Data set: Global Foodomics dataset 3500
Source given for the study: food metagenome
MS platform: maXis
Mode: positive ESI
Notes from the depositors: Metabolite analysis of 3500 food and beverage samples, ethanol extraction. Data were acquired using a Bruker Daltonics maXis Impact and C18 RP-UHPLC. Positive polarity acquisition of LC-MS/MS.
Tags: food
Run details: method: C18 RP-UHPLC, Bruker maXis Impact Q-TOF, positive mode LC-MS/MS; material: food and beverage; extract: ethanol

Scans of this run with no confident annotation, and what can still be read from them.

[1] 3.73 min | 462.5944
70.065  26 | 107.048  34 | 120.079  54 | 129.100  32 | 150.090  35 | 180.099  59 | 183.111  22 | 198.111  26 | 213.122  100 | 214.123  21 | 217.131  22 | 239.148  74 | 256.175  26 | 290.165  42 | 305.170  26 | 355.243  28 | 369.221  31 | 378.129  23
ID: Fragments with one fitting formula: 70.065 C4H8N+. Often a marker: 70.065 (proline immonium); isomers are possible. Formula: undetermined. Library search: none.

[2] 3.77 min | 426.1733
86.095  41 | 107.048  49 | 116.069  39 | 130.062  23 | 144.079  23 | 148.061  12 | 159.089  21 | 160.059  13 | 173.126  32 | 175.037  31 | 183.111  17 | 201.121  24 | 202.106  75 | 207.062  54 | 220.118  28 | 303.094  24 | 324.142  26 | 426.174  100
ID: Fragments with one fitting formula: 116.069 C5H10NO2+, 86.095 C5H12N+. Often a marker: 86.095 (leucine or isoleucine immonium); isomers are possible. Formula: undetermined. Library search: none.

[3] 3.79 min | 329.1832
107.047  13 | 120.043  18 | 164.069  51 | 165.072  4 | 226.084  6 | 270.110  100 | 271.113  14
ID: Likely formula C19H25N2O3 ([M]+, ion C19H25N2O3+). Class: Benzene and substituted derivatives.
Annotated peaks: m/z 270.110 C16H16NO3+ (C3H9N lost) | m/z 226.084 C14H12NO2+ (C5H13NO lost) | m/z 164.069 C9H10NO2+ (C10H15NO lost) | m/z 120.043 C7H6NO+ | m/z 107.047 C7H7O+
Ranked candidates for C19H25N2O3 [M]+: C[N+](C)(C)CCOC(=O)c1ccc(NCc2ccccc2O)cc1 (in silico): 0.21 | other: 0.79

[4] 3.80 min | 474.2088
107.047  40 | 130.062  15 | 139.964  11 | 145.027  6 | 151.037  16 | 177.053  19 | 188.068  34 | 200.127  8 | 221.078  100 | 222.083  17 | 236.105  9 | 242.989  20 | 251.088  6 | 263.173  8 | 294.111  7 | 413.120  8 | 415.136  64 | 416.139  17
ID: Best ion formula, uncertain: C25H32NO8+.
Annotated peaks: m/z 415.136 C22H23O8+ (C3H9N lost) | m/z 294.111 C18H16NO3+ (C7H16O5 lost) | m/z 251.088 C13H15O5+ | m/z 236.105 C16H14NO+ | m/z 221.078 C12H13O4+ | m/z 200.127 C10H18NO3+ | m/z 188.068 C11H10NO2+ | m/z 177.053 C10H9O3+ | m/z 151.037 C8H7O3+ | m/z 145.027 C9H5O2+ | m/z 107.047 C7H7O+

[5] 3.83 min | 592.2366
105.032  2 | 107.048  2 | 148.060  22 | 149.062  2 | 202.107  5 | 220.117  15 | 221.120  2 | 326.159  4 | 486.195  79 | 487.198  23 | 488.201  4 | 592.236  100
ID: Tentative formulas, best first: C29H38NO12+ (93% of fragment height); C30H42NO7S2+ (100% of fragment height). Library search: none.

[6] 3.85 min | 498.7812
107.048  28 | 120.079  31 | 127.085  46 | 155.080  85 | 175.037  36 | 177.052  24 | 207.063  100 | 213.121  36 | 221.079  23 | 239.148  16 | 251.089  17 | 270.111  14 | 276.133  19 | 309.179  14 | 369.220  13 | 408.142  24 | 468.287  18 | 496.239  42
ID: Formula: undetermined. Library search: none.

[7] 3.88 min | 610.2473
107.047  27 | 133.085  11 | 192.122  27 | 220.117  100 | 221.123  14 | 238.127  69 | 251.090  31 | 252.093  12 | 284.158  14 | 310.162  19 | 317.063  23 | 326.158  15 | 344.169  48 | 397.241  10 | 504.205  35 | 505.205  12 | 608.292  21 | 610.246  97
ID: Tentative formulas, best first: C29H40NO13+ (92% of fragment height). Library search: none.

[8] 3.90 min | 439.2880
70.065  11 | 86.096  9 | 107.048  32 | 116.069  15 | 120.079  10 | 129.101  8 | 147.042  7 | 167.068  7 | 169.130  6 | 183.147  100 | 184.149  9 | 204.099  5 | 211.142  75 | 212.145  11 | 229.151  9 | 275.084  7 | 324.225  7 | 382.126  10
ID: Likely formula C22H38N4O5 ([M+H]+, ion C22H39N4O5+). Class: Polypeptides. A better scan would help confirm this.
Annotated peaks: m/z 324.225 C17H30N3O3+ (C5H9NO2 lost) | m/z 229.151 C11H21N2O3+ | m/z 211.142 C11H19N2O2+ | m/z 183.147 C10H19N2O+ | m/z 147.042 C9H7O2+ | m/z 129.101 C6H13N2O+ | m/z 120.079 C8H10N+ | m/z 107.048 C7H7O+ | m/z 86.096 C5H12N+ | m/z 70.065 C4H8N+
Ranked candidates for C22H38N4O5 [M+H]+: CCC(C)C(N)C(=O)N1CCCC1C(=O)NC(CC(C)C)C(=O)N1CCCC1C(=O)O (in silico): 0.06 | CC(C)CC(N)C(=O)N1CCCC1C(=O)NC(CC(C)C)C(=O)N1CCCC1C(=O)O (in silico): 0.05 | CCC(C)C(NC(=O)C1CCCN1C(=O)C(N)CC(C)C)C(=O)N1CCCC1C(=O)O (in silico): 0.03 | other: 0.86
